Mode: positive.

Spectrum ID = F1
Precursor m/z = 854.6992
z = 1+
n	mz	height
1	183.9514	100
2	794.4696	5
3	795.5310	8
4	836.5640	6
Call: Best ion formula, uncertain: C50H97NO7P+. A better scan would help confirm this. Much of the strong signal is not assigned to this ion. tR 1444 s.

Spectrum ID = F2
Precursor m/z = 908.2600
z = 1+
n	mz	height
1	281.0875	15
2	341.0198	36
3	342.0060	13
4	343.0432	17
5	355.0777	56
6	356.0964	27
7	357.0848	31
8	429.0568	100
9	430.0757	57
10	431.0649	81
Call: Reads as siloxane background ion. A better scan would help confirm this. tR 1439 s.

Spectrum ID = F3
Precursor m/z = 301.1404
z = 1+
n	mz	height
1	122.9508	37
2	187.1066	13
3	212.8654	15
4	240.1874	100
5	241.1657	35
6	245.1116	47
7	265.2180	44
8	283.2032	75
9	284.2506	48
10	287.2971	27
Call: The ion is C16H22NaO4+. This ion alone may not settle the call. Much of the strong signal is not assigned to this ion. tR 1456 s.

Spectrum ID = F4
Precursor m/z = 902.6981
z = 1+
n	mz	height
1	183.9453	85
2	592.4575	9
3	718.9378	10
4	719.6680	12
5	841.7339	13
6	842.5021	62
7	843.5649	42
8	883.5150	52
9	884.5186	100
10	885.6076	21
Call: Best ion formula, uncertain: C54H97NO7P+. A better scan would help confirm this. Much of the strong signal is not assigned to this ion. tR 1415 s.

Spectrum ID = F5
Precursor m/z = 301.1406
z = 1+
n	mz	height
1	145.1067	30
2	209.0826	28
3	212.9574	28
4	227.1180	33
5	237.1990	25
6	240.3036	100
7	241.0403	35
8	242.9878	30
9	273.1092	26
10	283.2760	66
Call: The ion is C16H22NaO4+. This ion alone may not settle the call. Much of the strong signal is not assigned to this ion. tR 1477 s.

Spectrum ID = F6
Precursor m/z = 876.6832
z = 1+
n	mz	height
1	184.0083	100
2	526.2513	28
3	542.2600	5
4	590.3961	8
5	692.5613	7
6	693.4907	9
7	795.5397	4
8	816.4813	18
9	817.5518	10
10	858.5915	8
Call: Best ion formula, uncertain: C52H95NO7P+. A better scan would help confirm this. tR 1420 s.
Annotated peaks: 590.3961 C34H57NO5P+ | 692.5613 C38H79NO7P+ loss of C14H16

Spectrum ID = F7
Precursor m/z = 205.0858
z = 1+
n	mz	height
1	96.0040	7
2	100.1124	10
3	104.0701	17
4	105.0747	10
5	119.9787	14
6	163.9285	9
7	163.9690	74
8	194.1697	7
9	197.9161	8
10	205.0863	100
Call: The ion is C12H13O3+. A better scan would help confirm this. tR 1425 s.

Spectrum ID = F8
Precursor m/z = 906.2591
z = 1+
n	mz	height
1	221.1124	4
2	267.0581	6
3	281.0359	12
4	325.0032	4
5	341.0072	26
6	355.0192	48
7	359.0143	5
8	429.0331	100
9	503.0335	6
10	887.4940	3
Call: Reads as siloxane background ion. A better scan would help confirm this. tR 1448 s.

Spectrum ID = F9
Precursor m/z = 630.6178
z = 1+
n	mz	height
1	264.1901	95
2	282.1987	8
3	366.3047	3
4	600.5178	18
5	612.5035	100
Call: The ion is C42H80NO2+. A better scan would help confirm this. Much of the strong signal is not assigned to this ion. tR 1462 s.

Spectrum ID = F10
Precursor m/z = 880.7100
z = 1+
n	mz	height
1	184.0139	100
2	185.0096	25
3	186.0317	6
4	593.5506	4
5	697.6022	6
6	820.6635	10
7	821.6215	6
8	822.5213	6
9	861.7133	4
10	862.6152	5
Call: The ion is C52H99NO7P+. Likely class: Glycerophospholipids. A better scan would help confirm this. tR 1435 s.
Annotated peaks: 186.0317 C7H9NO3P+

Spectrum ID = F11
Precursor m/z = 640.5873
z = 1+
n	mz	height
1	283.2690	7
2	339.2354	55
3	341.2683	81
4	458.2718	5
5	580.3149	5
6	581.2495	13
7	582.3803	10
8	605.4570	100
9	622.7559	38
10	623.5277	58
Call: Best ion formula, uncertain: C39H78NO5+. Much of the strong signal is not assigned to this ion. tR 1455 s.

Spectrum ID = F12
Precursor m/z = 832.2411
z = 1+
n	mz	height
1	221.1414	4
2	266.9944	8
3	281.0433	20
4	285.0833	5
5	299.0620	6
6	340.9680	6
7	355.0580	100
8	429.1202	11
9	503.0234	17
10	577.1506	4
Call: Reads as siloxane background ion. A better scan would help confirm this. tR 1410 s.

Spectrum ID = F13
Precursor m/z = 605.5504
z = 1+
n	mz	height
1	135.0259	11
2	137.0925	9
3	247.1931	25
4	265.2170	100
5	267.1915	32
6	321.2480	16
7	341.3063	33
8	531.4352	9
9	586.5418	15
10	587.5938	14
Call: Best ion formula, uncertain: C39H73O4+. tR 1453 s.
Annotated peaks: 265.2170 C17H29O2+ | 341.3063 C21H41O3+

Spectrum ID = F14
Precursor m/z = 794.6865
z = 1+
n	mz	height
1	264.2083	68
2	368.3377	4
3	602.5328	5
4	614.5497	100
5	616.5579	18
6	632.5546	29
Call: C48H92NO7+; most likely C48H93NO8 as [M+H-H2O]+. No structure assigned. A better scan would help confirm this. tR 1462 s.
Annotated peaks: 264.2083 C17H28O2+•

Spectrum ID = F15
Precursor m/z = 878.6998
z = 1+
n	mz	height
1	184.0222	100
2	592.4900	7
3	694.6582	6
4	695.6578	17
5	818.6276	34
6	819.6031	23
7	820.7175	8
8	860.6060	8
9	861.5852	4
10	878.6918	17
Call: Best ion formula, uncertain: C52H97NO7P+. A better scan would help confirm this. Much of the strong signal is not assigned to this ion. tR 1440 s.

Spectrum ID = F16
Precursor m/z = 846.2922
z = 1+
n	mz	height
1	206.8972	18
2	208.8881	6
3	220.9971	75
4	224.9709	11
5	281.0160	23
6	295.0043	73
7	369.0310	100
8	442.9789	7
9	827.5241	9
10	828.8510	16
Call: Reads as siloxane background ion. A better scan would help confirm this. tR 1467 s.

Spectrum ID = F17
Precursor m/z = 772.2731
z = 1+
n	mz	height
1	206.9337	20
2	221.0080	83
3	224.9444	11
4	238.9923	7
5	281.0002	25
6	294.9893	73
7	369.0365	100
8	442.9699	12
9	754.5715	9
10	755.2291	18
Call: Reads as siloxane background ion. A better scan would help confirm this. tR 1428 s.

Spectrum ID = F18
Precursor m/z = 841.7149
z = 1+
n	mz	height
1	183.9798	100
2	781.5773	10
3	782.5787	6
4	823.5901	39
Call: Likely the lipid SM 44:2;O2 (C49H97N2O6P, [M+H]+). A better scan would help confirm this. tR 1446 s.

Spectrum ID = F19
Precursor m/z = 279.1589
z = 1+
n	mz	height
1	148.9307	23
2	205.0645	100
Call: Best ion formula, uncertain: C16H23O4+. Much of the strong signal is not assigned to this ion. tR 1464 s.

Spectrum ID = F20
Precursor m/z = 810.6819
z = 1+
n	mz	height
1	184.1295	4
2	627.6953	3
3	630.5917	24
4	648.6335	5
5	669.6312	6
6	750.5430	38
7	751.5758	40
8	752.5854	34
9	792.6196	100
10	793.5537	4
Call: Best ion formula, uncertain: C48H92NO8+. A better scan would help confirm this. Much of the strong signal is not assigned to this ion. tR 1418 s.

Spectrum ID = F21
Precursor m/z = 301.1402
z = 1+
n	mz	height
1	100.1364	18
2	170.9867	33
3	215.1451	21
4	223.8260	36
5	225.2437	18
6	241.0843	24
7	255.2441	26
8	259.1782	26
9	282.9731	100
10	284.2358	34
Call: The ion is C16H22NaO4+. This ion alone may not settle the call. Much of the strong signal is not assigned to this ion. tR 1417 s.

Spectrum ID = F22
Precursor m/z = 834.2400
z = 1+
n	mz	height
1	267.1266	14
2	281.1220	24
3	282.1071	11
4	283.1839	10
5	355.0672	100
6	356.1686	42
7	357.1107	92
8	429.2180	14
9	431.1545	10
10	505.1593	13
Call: Reads as siloxane background ion. A better scan would help confirm this. tR 1412 s.

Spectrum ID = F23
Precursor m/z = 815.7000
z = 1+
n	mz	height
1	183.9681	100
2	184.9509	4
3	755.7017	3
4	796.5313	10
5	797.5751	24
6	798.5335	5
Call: Best ion formula, uncertain: C47H96N2O6P+. A better scan would help confirm this. tR 1423 s.

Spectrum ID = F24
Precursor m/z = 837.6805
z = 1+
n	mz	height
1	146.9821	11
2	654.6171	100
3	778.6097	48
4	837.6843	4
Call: Likely the lipid SM 42:1;O2 (C47H95N2O6P, [M+Na]+). tR 1450 s.
Annotated peaks: 146.9821 C2H5NaO4P+ | 778.6097 C44H86NNaO6P+ loss of C3H9N | 837.6843 C47H95N2NaO6P+ precursor

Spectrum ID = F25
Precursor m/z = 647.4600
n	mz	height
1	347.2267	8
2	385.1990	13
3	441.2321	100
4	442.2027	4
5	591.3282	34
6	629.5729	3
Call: The ion is C42H64O3P+. A better scan would help confirm this. Much of the strong signal is not assigned to this ion. tR 1474 s.

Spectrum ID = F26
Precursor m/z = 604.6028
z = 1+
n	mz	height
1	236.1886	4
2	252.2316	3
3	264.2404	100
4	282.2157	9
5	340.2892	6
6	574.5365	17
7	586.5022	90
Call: The ion is C40H78NO2+. A better scan would help confirm this. Much of the strong signal is not assigned to this ion. tR 1465 s.

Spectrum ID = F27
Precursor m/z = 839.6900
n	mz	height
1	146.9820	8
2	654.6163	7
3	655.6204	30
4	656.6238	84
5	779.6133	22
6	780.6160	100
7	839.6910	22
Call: Best ion formula, uncertain: C47H95N2NaO6P+. What was isolated is the M+2 isotope of that ion. tR 1455 s.

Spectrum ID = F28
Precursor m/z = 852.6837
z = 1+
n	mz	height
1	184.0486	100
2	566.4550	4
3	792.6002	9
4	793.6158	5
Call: Best ion formula, uncertain: C50H95NO7P+. A better scan would help confirm this. tR 1434 s.

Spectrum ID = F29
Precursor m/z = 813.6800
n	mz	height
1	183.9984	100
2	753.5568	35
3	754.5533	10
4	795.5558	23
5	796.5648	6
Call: Best ion formula, uncertain: C47H94N2O6P+. A better scan would help confirm this. Much of the strong signal is not assigned to this ion. tR 1414 s.

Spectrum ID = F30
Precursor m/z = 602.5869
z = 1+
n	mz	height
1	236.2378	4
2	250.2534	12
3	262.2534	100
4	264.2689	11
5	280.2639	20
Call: Tentatively the lipid Cer 40:2;O2 (C40H77NO3, [M+H-H2O]+). tR 1421 s.
Annotated peaks: 236.2378 C16H30N+ | 250.2534 C17H32N+ | 262.2534 C18H32N+ | 264.2689 C18H34N+ | 280.2639 C18H34NO+

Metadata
Mass spectrometer: LTQ Velos ETD
Study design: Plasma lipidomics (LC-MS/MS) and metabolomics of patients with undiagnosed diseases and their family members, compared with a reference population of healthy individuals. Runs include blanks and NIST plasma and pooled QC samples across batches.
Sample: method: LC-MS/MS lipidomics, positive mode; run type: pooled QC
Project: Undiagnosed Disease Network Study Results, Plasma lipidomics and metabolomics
